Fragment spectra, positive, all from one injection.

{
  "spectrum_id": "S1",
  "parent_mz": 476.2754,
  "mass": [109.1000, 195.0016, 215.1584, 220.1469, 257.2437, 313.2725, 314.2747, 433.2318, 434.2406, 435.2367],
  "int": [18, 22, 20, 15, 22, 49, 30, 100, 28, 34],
  "ann": ["C8H13+", "C3H9NaO6P+", "", "", "", "C19H37O3+ (C2H7NNaO4P lost)", "", "C19H39NaO7P+ (C2H5N lost)", "", ""]
}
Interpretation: Tentatively the lipid LPE 16:0 (C21H44NO7P, [M+Na]+). Confidence 0.52. RT 6.7 min.

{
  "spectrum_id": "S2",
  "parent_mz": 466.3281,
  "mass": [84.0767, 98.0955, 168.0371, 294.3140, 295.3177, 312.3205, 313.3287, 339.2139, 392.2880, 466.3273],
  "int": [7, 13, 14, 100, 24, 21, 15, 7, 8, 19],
  "ann": ["", "C6H12N+", "", "C20H40N+ (C3H9O6P lost)", "", "", "", "", "C20H43NO4P+ (C3H6O2 lost)", "C23H49NO6P+ precursor"]
}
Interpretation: Probably LPE O-18:1, C23H48NO6P, as [M+H]+. Confidence 0.75. RT 7.6 min.

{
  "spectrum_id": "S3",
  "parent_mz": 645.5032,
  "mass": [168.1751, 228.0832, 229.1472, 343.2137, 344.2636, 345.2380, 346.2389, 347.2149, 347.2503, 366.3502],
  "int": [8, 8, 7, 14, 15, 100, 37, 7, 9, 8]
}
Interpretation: Low-mass fragments fit 168.1751 C11H22N+. No formula scored well. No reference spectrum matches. RT 7.6 min.

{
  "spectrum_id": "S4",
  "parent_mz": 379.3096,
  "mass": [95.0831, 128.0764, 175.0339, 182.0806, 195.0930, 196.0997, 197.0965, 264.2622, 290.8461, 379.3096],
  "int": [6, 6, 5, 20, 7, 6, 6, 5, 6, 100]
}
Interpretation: Ion formula probably C24H40N2Na+. This scan alone may not settle the call. RT 7.9 min.

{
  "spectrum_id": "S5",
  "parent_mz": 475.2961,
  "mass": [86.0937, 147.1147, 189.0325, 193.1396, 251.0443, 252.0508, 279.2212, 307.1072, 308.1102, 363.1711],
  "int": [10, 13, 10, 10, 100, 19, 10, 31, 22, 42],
  "ann": ["", "", "", "", "C12H12O4P+", "", "", "C16H20O4P+ (C12H24 lost)", "", "C20H28O4P+ (C8H16 lost)"]
}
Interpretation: Ion formula probably C28H44O4P+. Class: Organic phosphoric acids and derivatives. Confidence 0.60. RT 8.3 min.
Structure candidates for C28H43O4P [M+H]+, most likely first: 0.20 CC(C)(C)CC(C)(C)c1ccc(OP(=O)(O)Oc2ccc(C(C)(C)CC(C)(C)C)cc2)cc1; 0.09 bis(4-tert-butylphenyl) 2-ethylhexyl phosphate, CCCCC(CC)COP(=O)(Oc1ccc(C(C)(C)C)cc1)Oc1ccc(C(C)(C)C)cc1; 0.04 bis(4-octylphenyl) hydrogen phosphate, CCCCCCCCc1ccc(OP(=O)(O)Oc2ccc(CCCCCCCC)cc2)cc1; 0.67 none of these

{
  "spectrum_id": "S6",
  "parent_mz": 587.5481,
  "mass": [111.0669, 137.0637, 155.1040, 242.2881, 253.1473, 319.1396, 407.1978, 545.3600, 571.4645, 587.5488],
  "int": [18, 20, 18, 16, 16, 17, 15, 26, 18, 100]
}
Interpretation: The ion is C36H72N2NaO2+. This ion alone may not settle the call. RT 10.3 min.

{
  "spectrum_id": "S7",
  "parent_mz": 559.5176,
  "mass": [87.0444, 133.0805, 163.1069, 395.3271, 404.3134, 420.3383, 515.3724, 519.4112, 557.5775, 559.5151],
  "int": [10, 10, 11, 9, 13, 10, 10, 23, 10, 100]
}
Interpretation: Ion formula probably C34H68N2NaO2+. This ion alone may not settle the call. RT 10.5 min.

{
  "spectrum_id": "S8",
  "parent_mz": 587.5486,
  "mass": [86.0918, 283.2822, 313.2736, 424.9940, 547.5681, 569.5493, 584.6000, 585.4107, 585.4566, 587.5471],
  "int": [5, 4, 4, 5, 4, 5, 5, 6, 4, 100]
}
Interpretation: Ion formula probably C36H72N2NaO2+. This ion alone may not settle the call. RT 10.6 min.

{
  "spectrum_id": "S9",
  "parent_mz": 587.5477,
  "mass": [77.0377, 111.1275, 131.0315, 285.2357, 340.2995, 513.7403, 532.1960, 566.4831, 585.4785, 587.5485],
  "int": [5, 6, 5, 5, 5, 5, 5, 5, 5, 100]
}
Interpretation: The ion is C36H72N2NaO2+. This ion alone may not settle the call. RT 10.6 min.

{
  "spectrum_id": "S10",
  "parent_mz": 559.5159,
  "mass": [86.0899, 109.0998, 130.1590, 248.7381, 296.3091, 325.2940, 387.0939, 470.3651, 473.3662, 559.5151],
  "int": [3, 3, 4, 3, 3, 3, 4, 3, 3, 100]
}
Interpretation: Ion formula probably C34H68N2NaO2+. This ion alone may not settle the call. RT 10.6 min.

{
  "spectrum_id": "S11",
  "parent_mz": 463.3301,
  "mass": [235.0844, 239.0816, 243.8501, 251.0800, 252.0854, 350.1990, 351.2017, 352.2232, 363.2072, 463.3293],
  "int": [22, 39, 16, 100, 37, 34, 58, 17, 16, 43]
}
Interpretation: Ion formula probably C30H43N2O2+. RT 11.3 min.

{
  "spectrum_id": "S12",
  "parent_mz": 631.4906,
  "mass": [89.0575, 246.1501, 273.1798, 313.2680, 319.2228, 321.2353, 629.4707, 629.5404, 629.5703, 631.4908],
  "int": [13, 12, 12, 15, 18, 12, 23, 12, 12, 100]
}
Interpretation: Ion formula probably C39H67O6+. This scan alone may not settle the call. Much of the strong signal is not assigned to this ion. RT 11.6 min.

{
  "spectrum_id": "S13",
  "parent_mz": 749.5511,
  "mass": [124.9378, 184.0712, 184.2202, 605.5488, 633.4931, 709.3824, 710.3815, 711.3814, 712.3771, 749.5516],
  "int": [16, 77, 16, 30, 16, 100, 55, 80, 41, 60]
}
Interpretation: No formula scored well. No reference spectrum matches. RT 11.6 min.

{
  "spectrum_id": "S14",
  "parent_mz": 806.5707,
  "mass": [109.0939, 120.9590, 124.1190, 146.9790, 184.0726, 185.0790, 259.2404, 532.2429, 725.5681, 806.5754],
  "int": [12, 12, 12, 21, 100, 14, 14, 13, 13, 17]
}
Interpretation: Probably PC 38:6, C46H80NO8P, as [M+H]+. RT 11.9 min.

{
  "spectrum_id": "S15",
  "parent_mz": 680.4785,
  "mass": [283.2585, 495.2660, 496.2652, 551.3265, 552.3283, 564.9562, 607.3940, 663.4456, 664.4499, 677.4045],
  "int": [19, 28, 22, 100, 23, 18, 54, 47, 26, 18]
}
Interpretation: Ion formula probably C42H67NO4P+. RT 12.9 min.

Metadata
Organism listed for the study: Homo sapiens
MS platform: maXis
Preparation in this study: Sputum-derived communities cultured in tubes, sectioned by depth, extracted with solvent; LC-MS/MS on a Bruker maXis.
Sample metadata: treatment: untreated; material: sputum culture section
Dataset: 3D WinCF Tubes
